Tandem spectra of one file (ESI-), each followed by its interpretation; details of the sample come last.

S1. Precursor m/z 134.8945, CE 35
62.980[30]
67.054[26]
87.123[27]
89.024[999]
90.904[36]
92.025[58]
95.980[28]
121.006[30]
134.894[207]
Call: Likely inorganic or metal-containing ion. A better scan would help confirm this. (p = 0.76) The spectrum may be mixed. RT 789 s.

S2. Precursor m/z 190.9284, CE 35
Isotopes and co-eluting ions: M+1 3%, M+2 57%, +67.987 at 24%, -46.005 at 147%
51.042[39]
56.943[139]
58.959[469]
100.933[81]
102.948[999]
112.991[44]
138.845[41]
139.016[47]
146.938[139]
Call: Likely inorganic or metal-containing ion. (p = 0.80). RT 798 s.

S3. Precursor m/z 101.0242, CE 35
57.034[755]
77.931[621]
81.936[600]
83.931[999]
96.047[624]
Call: Tentative composition C4H5O3-. A better scan would help confirm this. Some main peaks are unassigned, so the spectrum may be mixed. The spectrum may be mixed. RT 789 s.

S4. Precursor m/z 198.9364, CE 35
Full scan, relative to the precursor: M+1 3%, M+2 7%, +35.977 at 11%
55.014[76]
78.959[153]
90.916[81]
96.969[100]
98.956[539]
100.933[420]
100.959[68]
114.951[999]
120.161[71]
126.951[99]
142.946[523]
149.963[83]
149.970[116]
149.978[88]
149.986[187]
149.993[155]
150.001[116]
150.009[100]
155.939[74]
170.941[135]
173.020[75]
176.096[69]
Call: Likely inorganic or metal-containing ion. (p = 0.80). RT 799 s.

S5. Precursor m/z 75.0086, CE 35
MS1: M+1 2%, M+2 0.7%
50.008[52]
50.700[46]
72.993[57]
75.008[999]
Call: Composition C2H3O3-; not identified further. A better scan would help confirm this. RT 798 s.

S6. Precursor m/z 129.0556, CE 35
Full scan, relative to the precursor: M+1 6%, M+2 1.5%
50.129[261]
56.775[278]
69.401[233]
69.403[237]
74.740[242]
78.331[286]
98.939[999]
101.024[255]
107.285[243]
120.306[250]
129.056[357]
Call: Tentative composition C6H9O3-. A better scan would help confirm this. Some main peaks are unassigned, so the spectrum may be mixed. RT 794 s.

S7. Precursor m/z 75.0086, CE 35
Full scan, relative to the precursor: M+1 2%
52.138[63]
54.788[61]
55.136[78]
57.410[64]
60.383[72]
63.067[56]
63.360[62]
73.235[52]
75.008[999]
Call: Composition C2H3O3-; not identified further. A better scan would help confirm this. RT 793 s.

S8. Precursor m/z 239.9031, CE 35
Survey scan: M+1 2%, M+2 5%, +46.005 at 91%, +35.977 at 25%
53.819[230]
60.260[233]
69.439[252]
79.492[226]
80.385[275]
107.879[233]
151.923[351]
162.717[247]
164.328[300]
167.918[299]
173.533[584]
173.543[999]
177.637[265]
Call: Tentative composition C6HCl3NO3-. A better scan would help confirm this. Some main peaks are unassigned, so the spectrum may be mixed. RT 798 s.

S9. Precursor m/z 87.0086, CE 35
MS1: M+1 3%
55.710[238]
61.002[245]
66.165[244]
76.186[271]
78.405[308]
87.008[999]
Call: Composition C3H3O3-; not identified further. May be an in-source fragment. Some main peaks are unassigned, so the spectrum may be mixed. RT 791 s.

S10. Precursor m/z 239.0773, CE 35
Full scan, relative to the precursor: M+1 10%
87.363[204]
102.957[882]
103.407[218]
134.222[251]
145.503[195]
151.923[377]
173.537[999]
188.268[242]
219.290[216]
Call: Tentative composition C8H15O8-. A better scan would help confirm this. Some main peaks are unassigned, so the spectrum may be mixed. RT 790 s.

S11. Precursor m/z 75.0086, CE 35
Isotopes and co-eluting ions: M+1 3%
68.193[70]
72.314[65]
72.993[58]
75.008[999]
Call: Composition C2H3O3-; not identified further. May be an in-source fragment. RT 787 s.

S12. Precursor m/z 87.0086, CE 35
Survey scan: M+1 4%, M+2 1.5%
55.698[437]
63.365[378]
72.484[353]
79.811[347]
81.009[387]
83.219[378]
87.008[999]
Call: Composition C3H3O3-; not identified further. May be an in-source fragment. Some main peaks are unassigned, so the spectrum may be mixed. RT 797 s.

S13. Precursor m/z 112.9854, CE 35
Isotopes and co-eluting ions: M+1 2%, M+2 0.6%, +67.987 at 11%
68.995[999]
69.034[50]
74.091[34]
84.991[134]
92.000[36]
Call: Likely Trifluoroacetic acid, O=C(O)C(F)(F)F (C2HF3O2, [M-H]-). Likely class: Carboxylic acids and derivatives. (p = 0.81). RT 796 s.
Ranked candidates for C2HF3O2 [M-H]-: 81% Trifluoroacetic acid, O=C(O)C(F)(F)F | 19% not listed
Assigned peaks: 84.991 CF3O- loss of CO | 68.995 CF3- loss of CO2

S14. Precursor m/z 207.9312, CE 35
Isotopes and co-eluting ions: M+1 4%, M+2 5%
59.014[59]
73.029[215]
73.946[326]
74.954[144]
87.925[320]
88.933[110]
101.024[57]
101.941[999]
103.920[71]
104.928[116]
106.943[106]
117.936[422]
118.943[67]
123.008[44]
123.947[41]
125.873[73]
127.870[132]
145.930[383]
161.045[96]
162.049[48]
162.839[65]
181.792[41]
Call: Likely inorganic or metal-containing ion. (p = 0.80). RT 797 s.

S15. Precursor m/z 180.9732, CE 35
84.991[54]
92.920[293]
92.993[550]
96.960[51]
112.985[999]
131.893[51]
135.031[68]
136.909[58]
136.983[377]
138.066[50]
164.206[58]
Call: [M-H+HCOONa]- of C2HF3O2; best candidate, uncertain: Trifluoroacetic acid, O=C(O)C(F)(F)F. This ion alone may not settle the call. (p = 0.69) The spectrum may be mixed. RT 791 s.
Assigned peaks: 136.983 C2HF3NaO2- loss of CO2 | 112.985 C2F3O2- loss of CHNaO2 | 84.991 CF3O- loss of C2HNaO3

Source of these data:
Source: Homo sapiens
Acquired on: Thermo Fusion Tribrid Orbitrap
Clinical group: ulcerative colitis
Treatment: before FMT-AID
Material: colon biopsy
This injection: sample source: Biopsy; factor: Pre-FMT; chromatography: Reversed phase; ACQUITY UPLC CSH C18 (100 x 1 mm, 1.7 um)
Study: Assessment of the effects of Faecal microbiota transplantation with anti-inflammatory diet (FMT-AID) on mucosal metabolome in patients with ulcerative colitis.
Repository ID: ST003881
